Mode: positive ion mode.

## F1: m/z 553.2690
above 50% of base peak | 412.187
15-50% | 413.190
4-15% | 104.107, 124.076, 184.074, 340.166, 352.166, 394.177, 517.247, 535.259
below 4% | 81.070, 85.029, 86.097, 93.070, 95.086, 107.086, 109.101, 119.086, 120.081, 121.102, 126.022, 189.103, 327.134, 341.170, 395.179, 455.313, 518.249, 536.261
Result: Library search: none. No formula scored well. Low-mass fragments fit 124.076 C7H10NO+, 104.107 C5H14NO+. RT 263 s.

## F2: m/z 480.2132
above 50% of base peak | 126.022, 299.139 [C17H19N2O3+], 452.218 [C25H30N3O5+ (CO lost)], 462.203 [C26H28N3O5+ (H2O lost)], 480.213 [precursor]
15-50% | 75.027, 271.144 [C16H19N2O2+], 273.124 [C15H17N2O3+], 300.143, 453.222, 463.206
4-15% | 81.070 [C6H9+], 92.053, 95.086 [C7H11+], 107.086 [C8H11+], 109.102 [C8H13+], 121.102 [C9H13+], 133.102 [C10H13+], 135.117 [C10H15+], 147.118 [C11H15+], 149.096 [C10H13O+], 189.128 [C13H17O+], 319.168, 337.253, 339.268, 392.197 [C23H26N3O3+ (C3H4O3 lost)], 428.299, 464.284
Result: Best ion formula, uncertain: C26H30N3O6+. Estimated probability 0.78. RT 265 s.
Ranked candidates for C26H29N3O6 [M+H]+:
C=CC1=C(C)C(=Cc2[nH]c(Cc3[nH]c(C=O)c(C)c3CCC(=O)O)c(CCC(=O)O)c2C)NC1=O (5%)
C=CC1=C(C)C(=O)NC1=Cc1[nH]c(Cc2[nH]c(C=O)c(C)c2CCC(=O)O)c(CCC(=O)O)c1C (5%)
none of these (90%)

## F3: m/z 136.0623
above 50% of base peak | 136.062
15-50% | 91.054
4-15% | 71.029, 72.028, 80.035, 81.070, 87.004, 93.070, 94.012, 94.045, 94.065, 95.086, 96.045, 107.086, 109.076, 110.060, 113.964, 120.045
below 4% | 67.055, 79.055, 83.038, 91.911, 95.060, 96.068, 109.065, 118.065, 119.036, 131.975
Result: Best ion formula, uncertain: C5H6N5+. RT 268 s.

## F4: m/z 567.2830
above 50% of base peak | 444.214 [C23H30N3O6+]
15-50% | 233.129 [C13H17N2O2+], 257.129 [C15H17N2O2+], 285.124 [C16H17N2O3+], 317.150 [C17H21N2O4+], 366.182 [C21H24N3O3+], 394.177 [C22H24N3O4+], 412.188 [C22H26N3O5+], 426.203 [C23H28N3O5+], 445.217, 531.263 [C30H35N4O5+ (2 H2O lost)], 567.281 [precursor]
4-15% | 115.039 [C5H7O3+], 124.076 [C7H10NO+], 174.092 [C11H12NO+], 180.066 [C9H10NO3+], 189.103 [C11H13N2O+], 191.118 [C11H15N2O+], 192.103 [C11H14NO2+], 217.097 [C12H13N2O2+], 231.113 [C13H15N2O2+], 340.167 [C19H22N3O3+], 374.172 [C19H24N3O5+], 384.156 [C20H22N3O5+], 395.180, 413.191, 532.268, 549.273 [C30H37N4O6+ (H2O lost)]
Result: Ion C30H39N4O7+, likely [M+H]+ of C30H38N4O7; structure open. Estimated probability 0.80. RT 268 s.

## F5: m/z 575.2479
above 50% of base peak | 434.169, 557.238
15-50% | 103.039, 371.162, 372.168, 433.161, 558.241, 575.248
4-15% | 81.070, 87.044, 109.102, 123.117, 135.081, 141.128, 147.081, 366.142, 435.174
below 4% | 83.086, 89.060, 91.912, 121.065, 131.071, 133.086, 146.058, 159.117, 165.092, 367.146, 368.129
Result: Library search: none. No formula scored well. Losses from the precursor: H2O to 557.238, C8H13NO5 to 372.168. Low-mass fragments fit 141.128 C9H17O+, 135.081 C9H11O+, 123.117 C9H15+, 109.102 C8H13+, 103.039 C4H7O3+, 87.044 C4H7O2+, 81.070 C6H9+. RT 276 s.

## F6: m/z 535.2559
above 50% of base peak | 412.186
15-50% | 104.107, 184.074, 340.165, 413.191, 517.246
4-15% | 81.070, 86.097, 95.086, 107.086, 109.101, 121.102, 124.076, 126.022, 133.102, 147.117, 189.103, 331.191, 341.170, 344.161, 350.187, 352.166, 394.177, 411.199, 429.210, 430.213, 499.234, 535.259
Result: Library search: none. No formula scored well. Losses from the precursor: H2O to 517.246. Low-mass fragments fit 147.117 C11H15+, 124.076 C7H10NO+, 107.086 C8H11+, 104.107 C5H14NO+, 95.086 C7H11+, 81.070 C6H9+. RT 278 s.

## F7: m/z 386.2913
above 50% of base peak | 81.070 [C6H9+], 95.086 [C7H11+], 115.087, 319.227 [C20H31O3+ (CH9NO2 lost)]
15-50% | 67.055 [C5H7+], 69.070 [C5H9+], 70.066, 79.055 [C6H7+], 85.101 [C6H13+], 93.070 [C7H9+], 97.065 [C6H9O+], 105.070 [C8H9+], 109.102 [C8H13+], 113.096 [C7H13O+], 119.086 [C9H11+], 121.102 [C9H13+], 123.081 [C8H11O+], 125.060 [C7H9O2+], 131.086 [C10H11+], 133.102 [C10H13+], 139.076 [C8H11O2+], 145.102 [C11H13+], 147.118 [C11H15+], 151.076 [C9H11O2+], 175.149 [C13H19+], 195.102 [C11H15O3+], 301.217 [C20H29O2+ (CH11NO3 lost)], 320.231
Result: Best ion formula, uncertain: C21H40NO5+. Estimated probability 0.71. RT 279 s.

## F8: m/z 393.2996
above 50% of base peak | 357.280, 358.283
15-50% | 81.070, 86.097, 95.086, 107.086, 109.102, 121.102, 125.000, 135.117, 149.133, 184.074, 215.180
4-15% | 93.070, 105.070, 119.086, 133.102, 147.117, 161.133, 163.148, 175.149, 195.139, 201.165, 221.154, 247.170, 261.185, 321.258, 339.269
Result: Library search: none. No formula scored well. Losses from the precursor: 2 H2O to 357.280, 3 H2O to 339.269. Low-mass fragments fit 163.148 C12H19+, 161.133 C12H17+, 149.133 C11H17+, 147.117 C11H15+, 135.117 C10H15+, 133.102 C10H13+, 121.102 C9H13+, 119.086 C9H11+, 109.102 C8H13+, 107.086 C8H11+, 105.070 C8H9+, 95.086 C7H11+, 93.070 C7H9+, 86.097 C5H12N+, 81.070 C6H9+. RT 296 s.

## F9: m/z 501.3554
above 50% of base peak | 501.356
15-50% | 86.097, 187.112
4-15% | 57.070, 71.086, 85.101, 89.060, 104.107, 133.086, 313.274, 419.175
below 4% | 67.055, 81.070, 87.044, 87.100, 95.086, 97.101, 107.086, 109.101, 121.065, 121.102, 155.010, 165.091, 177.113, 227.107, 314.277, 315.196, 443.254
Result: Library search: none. No formula scored well. Low-mass fragments fit 133.086 C6H13O3+, 121.065 C8H9O+, 104.107 C5H14NO+, 97.101 C7H13+, 95.086 C7H11+, 89.060 C4H9O2+, 87.044 C4H7O2+, 86.097 C5H12N+, 85.101 C6H13+, 81.070 C6H9+, 71.086 C5H11+, 57.070 C4H9+. RT 314 s.

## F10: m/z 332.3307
above 50% of base peak | 119.086 [C9H11+]
15-50% | 332.332 [precursor]
4-15% | 58.066 [C3H8N+], 91.054 [C7H7+], 120.089, 212.238 [C14H30N+]
below 4% | 57.070, 60.045, 67.055, 69.070, 71.086, 81.070, 93.070, 95.086, 109.101, 117.070, 121.102, 213.242, 214.253, 240.100, 240.269, 269.190, 287.201, 313.330, 314.030, 315.196
Result: [M]+ of C23H42N; probably dodecyl-[(4-ethylphenyl)methyl]-dimethylazanium, CCCCCCCCCCCC[N+](C)(C)Cc1ccc(CC)cc1 or a near isomer. Likely class: Benzene and substituted derivatives. Estimated probability 0.71. RT 323 s.
Ranked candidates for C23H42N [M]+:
dodecyl-[(4-ethylphenyl)methyl]-dimethylazanium, CCCCCCCCCCCC[N+](C)(C)Cc1ccc(CC)cc1 (71%)
none of these (29%)

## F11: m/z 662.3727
above 50% of base peak | 197.082 [C10H13O4+]
15-50% | 126.022 [C2H8NO3S+], 184.074 [C9H12O4+•]
4-15% | 57.070 [C4H9+], 81.070 [C6H9+], 95.086 [C7H11+], 107.086 [C8H11+], 109.102 [C8H13+], 121.102 [C9H13+], 123.117 [C9H15+], 133.102 [C10H13+], 135.117 [C10H15+], 151.076 [C9H11O2+], 169.086 [C9H13O3+], 198.085, 231.102 [C14H15O3+], 237.113 [C13H17O4+], 250.253 [C17H32N+], 523.475
below 4% | 69.070, 71.086, 86.097, 93.070, 97.101, 119.086, 147.117, 149.133, 161.133
Result: Best ion formula, uncertain: C36H56NO8S+. Estimated probability 0.71. RT 335 s.
Ranked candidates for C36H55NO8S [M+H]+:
COc1c(O)c(C)c(CC=C(C)CCC=C(C)CCC=C(C)CCC=C(C)CCC=C(C)C(=O)NCCS(=O)(=O)O)c(O)c1OC (in silico) (11%)
none of these (89%)

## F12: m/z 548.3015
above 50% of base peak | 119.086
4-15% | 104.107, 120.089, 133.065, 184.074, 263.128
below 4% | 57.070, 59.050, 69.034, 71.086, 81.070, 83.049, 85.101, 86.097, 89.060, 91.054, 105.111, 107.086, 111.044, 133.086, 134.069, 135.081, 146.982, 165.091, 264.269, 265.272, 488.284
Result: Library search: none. Tentative formulas, best first: C33H42NO6+ (score 0.69, explains 90%). Assuming C33H42NO6+: assigned ions: 263.128 C15H19O4+, 133.065 C9H9O+, 119.086 C9H11+, 104.107 C5H14NO+. RT 338 s.

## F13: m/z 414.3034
above 50% of base peak | 85.029 [C4H5O2+], 104.053 [C4H10NS+], 150.059 [C5H12NO2S+]
15-50% | 56.050 [C3H6N+], 133.032 [C5H9O2S+]
4-15% | 57.070 [C4H9+], 60.081 [C3H10N+], 61.011 [C2H5S+], 67.055 [C5H7+], 69.070 [C5H9+], 81.070 [C6H9+], 83.086 [C6H11+], 95.086 [C7H11+], 97.101 [C7H13+], 109.102 [C8H13+], 119.086 [C9H11+], 151.062, 366.301 [C22H40NO3+ (CH4S lost)]
below 4% | 71.086, 86.032, 86.096, 102.055, 105.056, 107.086, 135.117, 152.054, 165.091, 355.284
Result: A weak lead: FA 18:1 amide of methionine, C23H43NO3S, [M+H]+. Estimated probability 0.59. RT 342 s.

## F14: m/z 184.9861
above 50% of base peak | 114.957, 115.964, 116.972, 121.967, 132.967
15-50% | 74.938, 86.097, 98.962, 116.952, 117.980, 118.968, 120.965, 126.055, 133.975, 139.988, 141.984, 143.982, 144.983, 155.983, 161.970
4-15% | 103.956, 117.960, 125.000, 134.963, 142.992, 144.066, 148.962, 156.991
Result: Likely inorganic or metal-containing ion. Estimated probability 0.80. RT 351 s.

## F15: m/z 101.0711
above 50% of base peak | 59.061 [C2H7N2+ (C2H2O lost)]
15-50% | 60.045 [C2H6NO+ (C2H3N lost)]
4-15% | 101.071 [precursor]
below 4% | 55.055, 56.050, 58.029, 58.053, 58.066, 61.040, 72.069, 83.086
Result: Best ion formula, uncertain: C4H9N2O+. Estimated probability 0.88. RT 355 s.

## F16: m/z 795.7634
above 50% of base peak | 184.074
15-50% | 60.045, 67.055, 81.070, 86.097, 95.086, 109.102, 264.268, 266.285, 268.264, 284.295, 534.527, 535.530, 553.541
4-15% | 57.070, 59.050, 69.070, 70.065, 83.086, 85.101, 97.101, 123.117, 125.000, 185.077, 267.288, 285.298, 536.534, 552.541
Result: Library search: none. No formula scored well. Low-mass fragments fit 123.117 C9H15+, 109.102 C8H13+, 97.101 C7H13+, 95.086 C7H11+, 86.097 C5H12N+, 85.101 C6H13+, 83.086 C6H11+, 81.070 C6H9+, 70.065 C4H8N+, 69.070 C5H9+, 67.055 C5H7+, 60.045 C2H6NO+, 59.050 C3H7O+, 57.070 C4H9+. RT 410 s.

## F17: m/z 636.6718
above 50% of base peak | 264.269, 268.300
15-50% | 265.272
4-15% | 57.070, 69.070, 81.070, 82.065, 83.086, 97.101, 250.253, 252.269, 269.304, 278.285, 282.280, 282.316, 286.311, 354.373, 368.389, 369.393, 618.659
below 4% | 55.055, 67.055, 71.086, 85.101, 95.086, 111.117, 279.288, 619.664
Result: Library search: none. No formula scored well. Low-mass fragments fit 97.101 C7H13+, 83.086 C6H11+, 69.070 C5H9+, 57.070 C4H9+. RT 417 s.

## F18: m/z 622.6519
above 50% of base peak | 268.300 [C18H38N+]
15-50% | 264.269 [C18H34N+], 269.304, 354.374 [C23H48NO+]
4-15% | 55.055 [C4H7+], 57.070 [C4H9+], 69.070 [C5H9+], 71.086 [C5H11+], 81.070 [C6H9+], 83.086 [C6H11+], 97.101 [C7H13+], 236.238 [C16H30N+], 254.285 [C17H36N+], 265.272, 266.286 [C18H36N+], 282.280 [C18H36NO+], 282.316 [C19H40N+], 286.311 [C18H40NO+], 310.311 [C20H40NO+], 355.377, 604.641 [C41H82NO+ (H2O lost)], 605.643
below 4% | 60.045, 95.086, 109.102, 250.254, 340.358, 622.653 [precursor]
Result: Best ion formula, uncertain: C41H84NO2+. This scan alone may not settle the call. Estimated probability 0.60. RT 423 s.

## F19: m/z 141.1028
above 50% of base peak | 59.061 [C2H7N2+ (C5H6O lost)], 99.092 [C5H11N2+ (C2H2O lost)]
15-50% | 58.066 [C3H8N+ (C4H5NO lost)], 60.045 [C2H6NO+ (C5H7N lost)], 79.018, 82.065 [C5H8N+ (C2H5NO lost)], 101.071 [C4H9N2O+ (C3H4 lost)], 141.103 [precursor]
4-15% | 55.055 [C4H7+ (C3H6N2O lost)], 74.097 [C4H12N+ (C3HNO lost)], 75.100, 83.049 [C5H7O+ (C2H6N2 lost)], 83.061 [C4H7N2+ (C3H6O lost)], 84.081 [C5H10N+ (C2H3NO lost)], 88.023, 98.071, 99.055 [C4H7N2O+ (C3H6 lost)], 100.076 [C5H10NO+ (C2H3N lost)], 100.095, 100.112, 101.108, 116.972, 118.968
below 4% | 56.050, 69.045, 70.013, 122.072, 123.092
Result: Best ion formula, uncertain: C7H13N2O+. Estimated probability 0.69. RT 463 s.

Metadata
Organism: Mus musculus
MS platform: Q-Exactive
Preparation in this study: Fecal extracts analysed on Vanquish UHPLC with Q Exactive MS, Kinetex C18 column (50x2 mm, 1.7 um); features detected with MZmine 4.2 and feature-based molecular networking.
This injection: material: feces; genotype: Apoe knockout
Title: ApoEKO IHC mousegut
